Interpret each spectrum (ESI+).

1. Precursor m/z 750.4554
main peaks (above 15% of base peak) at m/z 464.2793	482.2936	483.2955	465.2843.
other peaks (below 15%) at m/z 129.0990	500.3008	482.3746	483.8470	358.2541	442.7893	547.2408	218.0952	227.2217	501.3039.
Unassigned. tR 312 s.

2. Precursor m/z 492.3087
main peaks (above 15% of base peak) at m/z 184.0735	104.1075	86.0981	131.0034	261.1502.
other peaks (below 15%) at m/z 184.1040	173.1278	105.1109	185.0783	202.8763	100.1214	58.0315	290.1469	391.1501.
Fragment formulas: 184.0735 C5H15NO4P+, 104.1075 C5H14NO+. Tentatively the lipid LPC 16:2 (C24H46NO7P, [M+H]+). tR 365 s.

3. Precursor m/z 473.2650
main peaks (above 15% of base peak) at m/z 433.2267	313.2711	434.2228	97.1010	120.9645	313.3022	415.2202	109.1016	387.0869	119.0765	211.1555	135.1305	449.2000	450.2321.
Low-mass fragments fit 109.1016 C8H13+, 97.1010 C7H13+. tR 407 s.

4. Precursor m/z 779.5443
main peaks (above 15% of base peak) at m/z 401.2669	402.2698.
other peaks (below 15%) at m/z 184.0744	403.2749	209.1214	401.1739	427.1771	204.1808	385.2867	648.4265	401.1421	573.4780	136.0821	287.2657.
Best ion formula, uncertain: C46H76NaO8+. tR 484 s.

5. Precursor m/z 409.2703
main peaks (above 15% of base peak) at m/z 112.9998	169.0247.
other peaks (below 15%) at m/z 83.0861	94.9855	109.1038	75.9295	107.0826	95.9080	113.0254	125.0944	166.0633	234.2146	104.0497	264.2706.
Low-mass fragments fit 104.0497 C7H6N+, 83.0861 C6H11+. tR 501 s.

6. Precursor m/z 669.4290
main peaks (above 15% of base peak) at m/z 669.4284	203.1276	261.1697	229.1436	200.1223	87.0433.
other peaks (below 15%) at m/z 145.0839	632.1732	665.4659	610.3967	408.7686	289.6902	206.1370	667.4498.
Low-mass fragments fit 87.0433 C4H7O2+. tR 585 s.

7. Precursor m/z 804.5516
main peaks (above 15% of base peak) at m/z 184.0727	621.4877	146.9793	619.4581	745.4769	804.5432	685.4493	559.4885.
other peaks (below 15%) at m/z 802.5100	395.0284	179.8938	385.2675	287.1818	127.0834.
Mass differences fit C3H9N to 745.4769. Main product ions: 745.4769 C43H70O8P+, 184.0727 C5H15NO4P+. Best ion formula, uncertain: C46H79NO8P+. Likely class: Glycerophospholipids. tR 596 s.

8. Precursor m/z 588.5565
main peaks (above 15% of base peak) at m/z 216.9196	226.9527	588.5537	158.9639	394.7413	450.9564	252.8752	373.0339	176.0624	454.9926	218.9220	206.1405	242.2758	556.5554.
Reads as inorganic or metal-containing ion. tR 694 s.

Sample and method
Sample origin: Mus musculus
Mass spectrometer: maXis
Study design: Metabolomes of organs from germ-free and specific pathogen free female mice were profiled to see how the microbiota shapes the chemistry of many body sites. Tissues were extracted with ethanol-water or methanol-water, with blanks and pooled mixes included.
Sex: female
Extract: ethanol-water (9:1)
Method: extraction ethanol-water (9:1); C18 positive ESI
Health: healthy
Genotype: germ free
Title: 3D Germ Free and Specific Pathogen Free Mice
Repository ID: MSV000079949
